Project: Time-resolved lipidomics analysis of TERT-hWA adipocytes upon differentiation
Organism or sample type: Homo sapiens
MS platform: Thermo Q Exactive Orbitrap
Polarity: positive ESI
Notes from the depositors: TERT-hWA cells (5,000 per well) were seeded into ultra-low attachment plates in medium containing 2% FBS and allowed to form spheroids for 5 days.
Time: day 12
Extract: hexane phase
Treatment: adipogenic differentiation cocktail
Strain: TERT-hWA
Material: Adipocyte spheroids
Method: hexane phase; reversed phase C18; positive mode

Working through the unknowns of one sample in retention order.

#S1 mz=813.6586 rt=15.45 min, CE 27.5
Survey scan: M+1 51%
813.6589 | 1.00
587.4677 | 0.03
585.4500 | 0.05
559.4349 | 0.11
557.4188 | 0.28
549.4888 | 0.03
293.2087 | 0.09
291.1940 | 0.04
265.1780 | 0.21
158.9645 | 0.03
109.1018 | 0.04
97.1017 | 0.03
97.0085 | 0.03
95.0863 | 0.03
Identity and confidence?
Best ion formula, uncertain: C49H90NaO7+.
Assigned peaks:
  813.6589 C49H90NaO7+ precursor
  585.4500 C35H62NaO5+
  559.4349 C33H60NaO5+
  557.4188 C33H58NaO5+
  291.1940 C16H28NaO3+
  265.1780 C14H26NaO3+
  109.1018 C8H13+
  97.1017 C7H13+
  95.0863 C7H11+

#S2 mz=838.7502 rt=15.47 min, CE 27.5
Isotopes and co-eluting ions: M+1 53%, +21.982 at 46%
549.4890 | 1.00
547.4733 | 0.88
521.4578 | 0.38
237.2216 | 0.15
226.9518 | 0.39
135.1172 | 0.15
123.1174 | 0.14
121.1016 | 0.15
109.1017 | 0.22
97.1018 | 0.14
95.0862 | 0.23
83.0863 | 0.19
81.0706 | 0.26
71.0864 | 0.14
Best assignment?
Best ion formula, uncertain: C51H100NO7+.
Assigned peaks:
  549.4890 C35H65O4+
  521.4578 C33H61O4+
  237.2216 C16H29O+
  135.1172 C10H15+
  123.1174 C9H15+
  121.1016 C9H13+
  109.1017 C8H13+
  97.1018 C7H13+
  95.0862 C7H11+
  83.0863 C6H11+
  81.0706 C6H9+
  71.0864 C5H11+

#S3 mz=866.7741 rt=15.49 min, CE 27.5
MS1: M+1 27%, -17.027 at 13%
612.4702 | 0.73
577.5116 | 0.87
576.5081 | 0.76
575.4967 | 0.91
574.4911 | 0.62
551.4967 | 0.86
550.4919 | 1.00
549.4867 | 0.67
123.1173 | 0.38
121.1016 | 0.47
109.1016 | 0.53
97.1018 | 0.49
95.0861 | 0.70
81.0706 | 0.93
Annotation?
Best ion formula, uncertain: C53H102NO7+. What was isolated is the M+2 isotope of that ion.

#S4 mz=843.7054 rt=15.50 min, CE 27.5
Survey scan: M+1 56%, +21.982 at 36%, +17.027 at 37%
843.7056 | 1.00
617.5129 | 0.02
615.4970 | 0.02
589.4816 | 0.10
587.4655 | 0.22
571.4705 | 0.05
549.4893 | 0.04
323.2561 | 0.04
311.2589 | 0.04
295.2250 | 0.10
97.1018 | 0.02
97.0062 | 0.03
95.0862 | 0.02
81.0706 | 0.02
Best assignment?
Best ion formula, uncertain: C51H96NaO7+.
Assigned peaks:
  843.7056 C51H96NaO7+ precursor
  617.5129 C37H70NaO5+
  615.4970 C37H68NaO5+
  589.4816 C35H66NaO5+
  587.4655 C35H64NaO5+
  571.4705 C35H64NaO4+
  323.2561 C18H36NaO3+
  311.2589 C19H35O3+
  295.2250 C16H32NaO3+
  97.1018 C7H13+
  95.0862 C7H11+
  81.0706 C6H9+

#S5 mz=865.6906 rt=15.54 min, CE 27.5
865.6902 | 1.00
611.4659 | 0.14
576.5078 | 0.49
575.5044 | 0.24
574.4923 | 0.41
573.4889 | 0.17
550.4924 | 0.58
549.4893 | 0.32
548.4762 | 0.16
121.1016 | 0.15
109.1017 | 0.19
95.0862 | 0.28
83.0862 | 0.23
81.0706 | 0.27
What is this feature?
Composition C53H94NaO7+; not identified further. A better scan would help confirm this. Confidence 0.90. The spectrum may be mixed.
Assigned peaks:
  865.6902 C53H94NaO7+ precursor
  611.4659 C37H64NaO5+
  121.1016 C9H13+
  109.1017 C8H13+
  95.0862 C7H11+
  83.0862 C6H11+
  81.0706 C6H9+

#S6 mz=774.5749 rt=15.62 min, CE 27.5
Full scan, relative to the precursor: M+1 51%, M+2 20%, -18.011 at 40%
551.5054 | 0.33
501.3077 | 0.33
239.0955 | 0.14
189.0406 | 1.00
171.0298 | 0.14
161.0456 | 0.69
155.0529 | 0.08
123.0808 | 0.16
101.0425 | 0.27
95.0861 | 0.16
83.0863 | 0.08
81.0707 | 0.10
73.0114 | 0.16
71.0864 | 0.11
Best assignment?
Fragments with one fitting formula: 171.0298 C7H7O5+, 123.0808 C8H11O+, 95.0861 C7H11+, 83.0863 C6H11+, 81.0707 C6H9+, 71.0864 C5H11+.

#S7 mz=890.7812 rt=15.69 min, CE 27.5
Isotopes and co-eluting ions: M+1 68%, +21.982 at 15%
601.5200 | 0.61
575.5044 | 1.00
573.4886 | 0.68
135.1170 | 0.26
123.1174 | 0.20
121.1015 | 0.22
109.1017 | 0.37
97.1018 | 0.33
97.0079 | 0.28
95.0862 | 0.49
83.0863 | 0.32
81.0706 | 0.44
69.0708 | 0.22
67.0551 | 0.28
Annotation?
Likely formula C55H100O7 ([M+NH4]+, ion C55H104NO7+). Confidence 0.93.
Assigned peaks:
  601.5200 C39H69O4+
  575.5044 C37H67O4+
  573.4886 C37H65O4+
  135.1170 C10H15+
  123.1174 C9H15+
  121.1015 C9H13+
  109.1017 C8H13+
  97.1018 C7H13+
  95.0862 C7H11+
  83.0863 C6H11+
  81.0706 C6H9+
  69.0708 C5H9+
  67.0551 C5H7+

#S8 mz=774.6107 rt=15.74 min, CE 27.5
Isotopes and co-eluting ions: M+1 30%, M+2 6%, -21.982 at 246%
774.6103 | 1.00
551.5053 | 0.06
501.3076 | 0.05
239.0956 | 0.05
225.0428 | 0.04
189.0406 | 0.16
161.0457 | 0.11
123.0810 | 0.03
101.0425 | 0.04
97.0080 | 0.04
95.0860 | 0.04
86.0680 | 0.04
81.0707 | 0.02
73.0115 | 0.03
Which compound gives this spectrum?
Fragments with one fitting formula: 123.0810 C8H11O+, 95.0860 C7H11+, 81.0707 C6H9+.

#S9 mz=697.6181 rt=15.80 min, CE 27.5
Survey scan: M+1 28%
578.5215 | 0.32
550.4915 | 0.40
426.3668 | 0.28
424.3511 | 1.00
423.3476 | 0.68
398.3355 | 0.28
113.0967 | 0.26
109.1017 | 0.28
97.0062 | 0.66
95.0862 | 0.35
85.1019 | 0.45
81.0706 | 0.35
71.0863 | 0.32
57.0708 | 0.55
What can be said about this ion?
Composition C42H82NO6+; not identified further. What was isolated is the M+1 isotope of that ion. Confidence 0.95.

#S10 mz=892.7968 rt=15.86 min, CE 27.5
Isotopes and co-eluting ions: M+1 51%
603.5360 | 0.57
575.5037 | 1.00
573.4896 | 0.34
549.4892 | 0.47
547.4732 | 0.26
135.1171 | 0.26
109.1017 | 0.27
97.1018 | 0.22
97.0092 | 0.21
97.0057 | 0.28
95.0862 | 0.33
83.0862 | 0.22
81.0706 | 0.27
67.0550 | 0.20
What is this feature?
Best ion formula, uncertain: C55H106NO7+.
Assigned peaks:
  603.5360 C39H71O4+
  575.5037 C37H67O4+
  549.4892 C35H65O4+
  547.4732 C35H63O4+
  135.1171 C10H15+
  109.1017 C8H13+
  97.1018 C7H13+
  95.0862 C7H11+
  83.0862 C6H11+
  81.0706 C6H9+
  67.0550 C5H7+

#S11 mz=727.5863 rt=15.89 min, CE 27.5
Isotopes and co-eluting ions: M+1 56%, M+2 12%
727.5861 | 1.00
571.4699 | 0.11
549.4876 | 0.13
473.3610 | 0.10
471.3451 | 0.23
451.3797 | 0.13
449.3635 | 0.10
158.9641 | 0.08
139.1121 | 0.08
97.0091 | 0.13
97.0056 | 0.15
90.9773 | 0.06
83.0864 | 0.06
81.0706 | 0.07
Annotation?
Best ion formula, uncertain: C44H80NaO6+.
Assigned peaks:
  727.5861 C44H80NaO6+ precursor
  571.4699 C35H64NaO4+
  549.4876 C33H66NaO4+
  473.3610 C28H50NaO4+
  471.3451 C28H48NaO4+
  139.1121 C9H15O+
  83.0864 C6H11+
  81.0706 C6H9+

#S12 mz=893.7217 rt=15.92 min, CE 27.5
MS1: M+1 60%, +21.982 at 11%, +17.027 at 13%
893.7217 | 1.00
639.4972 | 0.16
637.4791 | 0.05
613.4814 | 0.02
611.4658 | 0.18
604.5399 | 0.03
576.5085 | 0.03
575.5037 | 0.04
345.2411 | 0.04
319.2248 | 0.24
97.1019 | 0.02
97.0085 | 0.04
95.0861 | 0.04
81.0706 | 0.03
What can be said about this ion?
Best ion formula, uncertain: C55H98NaO7+.
Assigned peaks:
  893.7217 C55H98NaO7+ precursor
  639.4972 C39H68NaO5+
  613.4814 C37H66NaO5+
  611.4658 C37H64NaO5+
  345.2411 C20H34NaO3+
  319.2248 C18H32NaO3+
  97.1019 C7H13+
  95.0861 C7H11+
  81.0706 C6H9+

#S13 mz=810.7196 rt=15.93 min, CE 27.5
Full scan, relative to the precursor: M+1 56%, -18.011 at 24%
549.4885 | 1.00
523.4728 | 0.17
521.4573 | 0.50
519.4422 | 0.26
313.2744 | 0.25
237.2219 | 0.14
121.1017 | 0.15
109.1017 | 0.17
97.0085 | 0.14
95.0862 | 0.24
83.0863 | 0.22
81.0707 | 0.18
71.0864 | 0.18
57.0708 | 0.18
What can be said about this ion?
Likely formula C49H92O7 ([M+NH4]+, ion C49H96NO7+). Class: Glycerolipids. Confidence 0.84.
Assigned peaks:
  549.4885 C35H65O4+
  523.4728 C33H63O4+
  521.4573 C33H61O4+
  313.2744 C19H37O3+
  237.2219 C16H29O+
  121.1017 C9H13+
  109.1017 C8H13+
  95.0862 C7H11+
  83.0863 C6H11+
  81.0707 C6H9+
  71.0864 C5H11+
  57.0708 C4H9+

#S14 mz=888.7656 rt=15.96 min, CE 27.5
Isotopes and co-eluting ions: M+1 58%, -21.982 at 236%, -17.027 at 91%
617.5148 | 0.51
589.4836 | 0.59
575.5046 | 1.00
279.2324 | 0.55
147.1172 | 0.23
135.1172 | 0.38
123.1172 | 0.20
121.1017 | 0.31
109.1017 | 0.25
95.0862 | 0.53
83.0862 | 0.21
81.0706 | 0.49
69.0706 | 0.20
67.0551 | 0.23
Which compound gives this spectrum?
Best ion formula, uncertain: C55H102NO7+.
Assigned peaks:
  617.5148 C39H69O5+
  589.4836 C37H65O5+
  575.5046 C37H67O4+
  279.2324 C18H31O2+
  147.1172 C11H15+
  135.1172 C10H15+
  123.1172 C9H15+
  121.1017 C9H13+
  109.1017 C8H13+
  95.0862 C7H11+
  83.0862 C6H11+
  81.0706 C6H9+
  69.0706 C5H9+
  67.0551 C5H7+

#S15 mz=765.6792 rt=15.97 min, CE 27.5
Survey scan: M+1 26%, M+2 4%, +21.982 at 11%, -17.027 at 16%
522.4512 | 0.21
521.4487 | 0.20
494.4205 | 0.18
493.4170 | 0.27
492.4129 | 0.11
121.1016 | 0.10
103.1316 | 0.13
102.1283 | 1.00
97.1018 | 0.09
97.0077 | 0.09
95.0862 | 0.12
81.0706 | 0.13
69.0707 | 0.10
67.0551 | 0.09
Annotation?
Fragments with one fitting formula: 121.1016 C9H13+, 102.1283 C6H16N+, 97.1018 C7H13+, 95.0862 C7H11+, 81.0706 C6H9+, 69.0707 C5H9+, 67.0551 C5H7+.

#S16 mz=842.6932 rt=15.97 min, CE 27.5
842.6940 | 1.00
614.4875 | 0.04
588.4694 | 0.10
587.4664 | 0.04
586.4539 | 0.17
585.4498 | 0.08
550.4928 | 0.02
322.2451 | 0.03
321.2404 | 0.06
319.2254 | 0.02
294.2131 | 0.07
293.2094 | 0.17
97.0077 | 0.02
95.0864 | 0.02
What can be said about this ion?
Composition C51H94NaO7+; not identified further. What was isolated is the M+1 isotope of that ion.

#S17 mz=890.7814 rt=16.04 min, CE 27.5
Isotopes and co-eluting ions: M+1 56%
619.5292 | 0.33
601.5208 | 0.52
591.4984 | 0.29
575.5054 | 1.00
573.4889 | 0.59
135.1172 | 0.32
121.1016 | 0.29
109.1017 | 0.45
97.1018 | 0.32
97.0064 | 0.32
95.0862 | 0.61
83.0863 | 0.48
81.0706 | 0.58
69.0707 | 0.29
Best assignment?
Likely formula C55H100O7 ([M+NH4]+, ion C55H104NO7+). Class: Glycerolipids. Confidence 0.94.
Assigned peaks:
  601.5208 C39H69O4+
  575.5054 C37H67O4+
  573.4889 C37H65O4+
  135.1172 C10H15+
  121.1016 C9H13+
  109.1017 C8H13+
  97.1018 C7H13+
  95.0862 C7H11+
  83.0863 C6H11+
  81.0706 C6H9+
  69.0707 C5H9+

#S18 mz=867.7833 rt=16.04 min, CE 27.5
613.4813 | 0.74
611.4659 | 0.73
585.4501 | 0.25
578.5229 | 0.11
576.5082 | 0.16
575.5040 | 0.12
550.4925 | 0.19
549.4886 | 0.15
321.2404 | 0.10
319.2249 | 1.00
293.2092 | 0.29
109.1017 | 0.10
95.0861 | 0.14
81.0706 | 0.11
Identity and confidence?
Composition C53H104NO7+; not identified further. What was isolated is the M+1 isotope of that ion. The spectrum may be mixed.

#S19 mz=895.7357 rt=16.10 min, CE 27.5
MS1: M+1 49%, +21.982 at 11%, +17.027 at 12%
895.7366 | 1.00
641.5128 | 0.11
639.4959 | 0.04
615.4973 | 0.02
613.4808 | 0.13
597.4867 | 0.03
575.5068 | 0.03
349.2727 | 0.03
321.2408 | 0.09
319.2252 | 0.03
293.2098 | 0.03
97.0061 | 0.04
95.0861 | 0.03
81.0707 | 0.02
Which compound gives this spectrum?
Best ion formula, uncertain: C55H100NaO7+. Confidence 0.53.
Assigned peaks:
  895.7366 C55H100NaO7+ precursor
  641.5128 C39H70NaO5+
  615.4973 C37H68NaO5+
  613.4808 C37H66NaO5+
  597.4867 C37H66NaO4+
  575.5068 C37H67O4+
  349.2727 C20H38NaO3+
  321.2408 C18H34NaO3+
  319.2252 C18H32NaO3+
  293.2098 C16H30NaO3+
  95.0861 C7H11+
  81.0707 C6H9+

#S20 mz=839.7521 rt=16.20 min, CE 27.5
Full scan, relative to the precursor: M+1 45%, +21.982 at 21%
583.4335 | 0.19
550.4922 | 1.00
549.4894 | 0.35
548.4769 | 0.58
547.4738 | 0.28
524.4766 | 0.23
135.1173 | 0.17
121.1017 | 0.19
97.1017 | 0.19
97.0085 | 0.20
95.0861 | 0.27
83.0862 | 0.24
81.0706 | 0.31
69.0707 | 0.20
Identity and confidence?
Best ion formula, uncertain: C51H100NO7+. What was isolated is the M+1 isotope of that ion.

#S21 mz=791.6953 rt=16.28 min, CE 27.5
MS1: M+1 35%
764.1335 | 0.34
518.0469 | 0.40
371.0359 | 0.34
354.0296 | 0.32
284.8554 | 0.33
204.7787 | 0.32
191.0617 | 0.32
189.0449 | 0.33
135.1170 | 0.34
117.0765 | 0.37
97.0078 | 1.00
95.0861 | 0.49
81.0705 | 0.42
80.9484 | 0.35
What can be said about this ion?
Best ion formula, uncertain: C49H92NO6+. What was isolated is the M+1 isotope of that ion.

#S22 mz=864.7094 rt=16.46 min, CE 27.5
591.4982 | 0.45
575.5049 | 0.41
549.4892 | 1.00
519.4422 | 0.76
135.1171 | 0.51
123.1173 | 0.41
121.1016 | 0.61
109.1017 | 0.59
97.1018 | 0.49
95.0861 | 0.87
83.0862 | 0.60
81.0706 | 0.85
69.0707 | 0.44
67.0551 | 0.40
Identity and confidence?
Best ion formula, uncertain: C55H94NO6+. The spectrum may be mixed.
Assigned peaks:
  575.5049 C37H67O4+
  549.4892 C35H65O4+
  519.4422 C33H59O4+
  135.1171 C10H15+
  123.1173 C9H15+
  121.1016 C9H13+
  109.1017 C8H13+
  97.1018 C7H13+
  95.0861 C7H11+
  83.0862 C6H11+
  81.0706 C6H9+
  69.0707 C5H9+
  67.0551 C5H7+

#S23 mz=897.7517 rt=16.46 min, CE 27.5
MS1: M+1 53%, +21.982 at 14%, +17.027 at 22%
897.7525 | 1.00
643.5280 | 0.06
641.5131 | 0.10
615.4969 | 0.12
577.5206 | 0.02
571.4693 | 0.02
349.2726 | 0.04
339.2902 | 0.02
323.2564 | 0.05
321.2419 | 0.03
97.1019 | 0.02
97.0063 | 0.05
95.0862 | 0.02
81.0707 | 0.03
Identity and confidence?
Best ion formula, uncertain: C55H102NaO7+.
Assigned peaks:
  897.7525 C55H102NaO7+ precursor
  643.5280 C39H72NaO5+
  641.5131 C39H70NaO5+
  615.4969 C37H68NaO5+
  349.2726 C20H38NaO3+
  339.2902 C21H39O3+
  323.2564 C18H36NaO3+
  321.2419 C18H34NaO3+
  97.1019 C7H13+
  95.0862 C7H11+
  81.0707 C6H9+

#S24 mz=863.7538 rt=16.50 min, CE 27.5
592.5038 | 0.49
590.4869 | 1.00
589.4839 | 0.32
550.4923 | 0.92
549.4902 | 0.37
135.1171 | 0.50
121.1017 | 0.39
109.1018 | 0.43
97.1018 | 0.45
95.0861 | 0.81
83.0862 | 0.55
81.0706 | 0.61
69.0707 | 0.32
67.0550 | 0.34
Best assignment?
Composition C53H100NO7+; not identified further. What was isolated is the M+1 isotope of that ion. Confidence 0.93.

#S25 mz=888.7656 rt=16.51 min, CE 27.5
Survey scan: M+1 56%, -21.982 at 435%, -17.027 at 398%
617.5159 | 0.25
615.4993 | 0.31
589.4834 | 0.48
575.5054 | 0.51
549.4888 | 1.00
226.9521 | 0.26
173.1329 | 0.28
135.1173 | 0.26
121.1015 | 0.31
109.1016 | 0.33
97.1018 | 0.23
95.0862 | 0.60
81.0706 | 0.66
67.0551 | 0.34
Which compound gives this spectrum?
Best ion formula, uncertain: C55H102NO7+.
Assigned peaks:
  617.5159 C39H69O5+
  615.4993 C39H67O5+
  589.4834 C37H65O5+
  575.5054 C37H67O4+
  549.4888 C35H65O4+
  173.1329 C13H17+
  135.1173 C10H15+
  121.1015 C9H13+
  109.1016 C8H13+
  97.1018 C7H13+
  95.0862 C7H11+
  81.0706 C6H9+
  67.0551 C5H7+

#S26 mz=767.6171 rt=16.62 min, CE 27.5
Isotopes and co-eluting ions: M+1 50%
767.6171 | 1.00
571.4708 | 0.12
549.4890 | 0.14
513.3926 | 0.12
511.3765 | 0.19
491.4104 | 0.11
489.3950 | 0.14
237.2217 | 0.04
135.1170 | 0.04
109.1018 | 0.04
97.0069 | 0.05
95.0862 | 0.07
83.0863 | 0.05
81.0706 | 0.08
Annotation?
Best ion formula, uncertain: C47H84NaO6+.
Assigned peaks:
  767.6171 C47H84NaO6+ precursor
  571.4708 C35H64NaO4+
  513.3926 C31H54NaO4+
  511.3765 C31H52NaO4+
  237.2217 C16H29O+
  135.1170 C10H15+
  109.1018 C8H13+
  95.0862 C7H11+
  83.0863 C6H11+
  81.0706 C6H9+

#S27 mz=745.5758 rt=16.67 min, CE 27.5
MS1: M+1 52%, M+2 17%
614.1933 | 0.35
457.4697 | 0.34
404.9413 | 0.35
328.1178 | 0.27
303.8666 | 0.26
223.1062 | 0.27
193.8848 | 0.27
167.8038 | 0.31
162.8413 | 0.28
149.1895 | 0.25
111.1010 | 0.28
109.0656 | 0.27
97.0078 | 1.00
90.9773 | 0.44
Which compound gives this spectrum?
Composition C44H82KO6+; not identified further. Another ion of the same compound would help confirm this. Some main peaks are unassigned, so the spectrum may be mixed.

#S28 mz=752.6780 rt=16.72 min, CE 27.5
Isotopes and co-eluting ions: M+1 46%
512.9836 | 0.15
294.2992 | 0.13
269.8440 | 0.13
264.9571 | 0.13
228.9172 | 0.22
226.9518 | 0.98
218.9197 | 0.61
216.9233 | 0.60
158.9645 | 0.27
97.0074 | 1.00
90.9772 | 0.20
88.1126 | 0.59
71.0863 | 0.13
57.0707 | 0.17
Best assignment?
Fragments with one fitting formula: 88.1126 C5H14N+, 71.0863 C5H11+, 57.0707 C4H9+.

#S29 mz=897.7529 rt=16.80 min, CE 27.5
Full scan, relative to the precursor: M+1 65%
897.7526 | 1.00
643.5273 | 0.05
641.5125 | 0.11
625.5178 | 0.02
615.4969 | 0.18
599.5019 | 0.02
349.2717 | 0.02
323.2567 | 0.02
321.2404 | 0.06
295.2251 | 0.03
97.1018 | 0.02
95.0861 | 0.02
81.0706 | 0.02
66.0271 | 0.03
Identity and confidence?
Best ion formula, uncertain: C55H102NaO7+.
Assigned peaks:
  897.7526 C55H102NaO7+ precursor
  641.5125 C39H70NaO5+
  625.5178 C39H70NaO4+
  615.4969 C37H68NaO5+
  599.5019 C37H68NaO4+
  349.2717 C20H38NaO3+
  323.2567 C18H36NaO3+
  321.2404 C18H34NaO3+
  295.2251 C16H32NaO3+
  97.1018 C7H13+
  95.0861 C7H11+
  81.0706 C6H9+
